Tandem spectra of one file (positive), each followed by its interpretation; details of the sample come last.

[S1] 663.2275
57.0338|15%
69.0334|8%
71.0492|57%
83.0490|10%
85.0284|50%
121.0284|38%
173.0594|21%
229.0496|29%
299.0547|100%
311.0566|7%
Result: Tentatively CC(C)=CCc1c(O)cc(O)c2c(=O)c(OC3OC(CO)C(O)C(O)C3OC3OC(C)C(O)C(O)C3O)c(-c3ccc(O)cc3)oc12 or a related isomer (C32H38O15, [M+H]+). Class: Flavonoids. Elutes at 4.7 min.
Peak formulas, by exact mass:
299.0547: C16H11O6+
229.0496: C13H9O4+
173.0594: C11H9O2+
121.0284: C7H5O2+
85.0284: C4H5O2+
83.0490: C5H7O+
71.0492: C4H7O+
69.0334: C4H5O+
57.0338: C3H5O+
Candidates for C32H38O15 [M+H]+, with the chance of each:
Ikarisoside B, CC(C)=CCc1c(O)cc(O)c2c(=O)c(OC3OC(C)C(O)C(O)C3OC3OC(CO)C(O)C(O)C3O)c(-c3ccc(O)cc3)oc12: 0.13
CC(C)=CCc1c(O)cc(O)c2c(=O)c(OC3OC(CO)C(O)C(O)C3OC3OC(C)C(O)C(O)C3O)c(-c3ccc(O)cc3)oc12: 0.07
Epimedoside A, CC(C)=CCc1c(OC2OC(CO)C(O)C(O)C2O)cc(O)c2c(=O)c(OC3OC(C)C(O)C(O)C3O)c(-c3ccc(O)cc3)oc12: 0.03
other: 0.77

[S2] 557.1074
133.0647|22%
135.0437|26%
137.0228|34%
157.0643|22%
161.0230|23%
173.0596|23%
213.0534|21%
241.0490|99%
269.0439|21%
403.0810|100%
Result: [M+H]+ of C30H20O11; best candidate, uncertain: Fukugetin, O=C1c2c(O)cc(O)cc2OC(c2ccc(O)cc2)C1c1c(O)cc(O)c2c(=O)cc(-c3ccc(O)c(O)c3)oc12. Class: Flavonoids. Elutes at 4.8 min.
Peak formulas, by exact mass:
403.0810: C23H15O7+
269.0439: C15H9O5+
241.0490: C14H9O4+
173.0596: C11H9O2+
161.0230: C9H5O3+
157.0643: C11H9O+
137.0228: C7H5O3+
135.0437: C8H7O2+
133.0647: C9H9O+
Candidates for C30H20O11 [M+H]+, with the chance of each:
Fukugetin, O=C1c2c(O)cc(O)cc2OC(c2ccc(O)cc2)C1c1c(O)cc(O)c2c(=O)cc(-c3ccc(O)c(O)c3)oc12: 0.62
3'-Hydroxy-Volkensiflavon, O=C1c2c(O)cc(O)cc2OC(c2ccc(O)c(O)c2)C1c1c(O)cc(O)c2c(=O)cc(-c3ccc(O)cc3)oc12: 0.24
other: 0.14

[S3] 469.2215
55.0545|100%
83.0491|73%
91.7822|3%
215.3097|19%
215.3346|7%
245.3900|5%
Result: Tentative composition C27H33O7+. A better scan would help confirm this. Elutes at 6.5 min.
Peak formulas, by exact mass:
83.0491: C5H7O+
55.0545: C4H7+

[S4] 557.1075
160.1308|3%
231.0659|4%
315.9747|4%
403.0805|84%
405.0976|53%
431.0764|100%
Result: Likely Fukugetin, O=C1c2c(O)cc(O)cc2OC(c2ccc(O)cc2)C1c1c(O)cc(O)c2c(=O)cc(-c3ccc(O)c(O)c3)oc12 (C30H20O11, [M+H]+). Class: Flavonoids. Elutes at 5.4 min.
Peak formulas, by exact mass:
431.0764: C24H15O8+
405.0976: C23H17O7+
403.0805: C23H15O7+
231.0659: C13H11O4+
Candidates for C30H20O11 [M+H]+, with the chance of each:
Fukugetin, O=C1c2c(O)cc(O)cc2OC(c2ccc(O)cc2)C1c1c(O)cc(O)c2c(=O)cc(-c3ccc(O)c(O)c3)oc12: 0.89
3'-Hydroxy-Volkensiflavon, O=C1c2c(O)cc(O)cc2OC(c2ccc(O)c(O)c2)C1c1c(O)cc(O)c2c(=O)cc(-c3ccc(O)cc3)oc12: 0.04
other: 0.07

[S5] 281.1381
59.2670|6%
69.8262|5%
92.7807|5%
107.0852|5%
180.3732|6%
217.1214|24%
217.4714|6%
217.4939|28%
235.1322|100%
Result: Ion C15H21O5+, likely [M+H]+ of C15H20O5; structure open. Elutes at 3.4 min.
Peak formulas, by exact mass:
235.1322: C14H19O3+ (loss of CH2O2)
217.1214: C14H17O2+ (loss of CH2O2 + H2O)
107.0852: C8H11+

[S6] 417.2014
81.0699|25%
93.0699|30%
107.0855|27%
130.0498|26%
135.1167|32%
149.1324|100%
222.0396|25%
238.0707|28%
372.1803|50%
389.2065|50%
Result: Likely CC1C=CC2CCCCC2C1c1cc(NC(CCC(N)=O)C(=O)O)c(C=O)c(=O)o1 (C22H28N2O6, [M+H]+). Class: Carboxylic acids and derivatives. Elutes at 5.3 min.
Peak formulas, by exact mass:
389.2065: C21H29N2O5+ (loss of CO)
372.1803: C21H26NO5+ (loss of CH3NO)
238.0707: C11H12NO5+
222.0396: C10H8NO5+
149.1324: C11H17+ (*C1C(C)C=CC2CCCCC21)
135.1167: C10H15+
130.0498: C5H8NO3+ (*C(CCC(N)=O)C(=O)O)
107.0855: C8H11+
93.0699: C7H9+
81.0699: C6H9+
Candidates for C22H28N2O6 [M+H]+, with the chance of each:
CC1C=CC2CCCCC2C1c1cc(NC(CCC(N)=O)C(=O)O)c(C=O)c(=O)o1: 0.77
other: 0.23

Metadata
Preparation in this study: LC-accurate mass MS/MS in positive ESI mode with a PFP column; mixtures of compound standards.
This injection: material: mixture of reference compounds (metabolites and exposome chemicals); run type: standard; method: positive ESI, PFP column
Dataset: 2022 CASMI Contest - Raw Data
Accession: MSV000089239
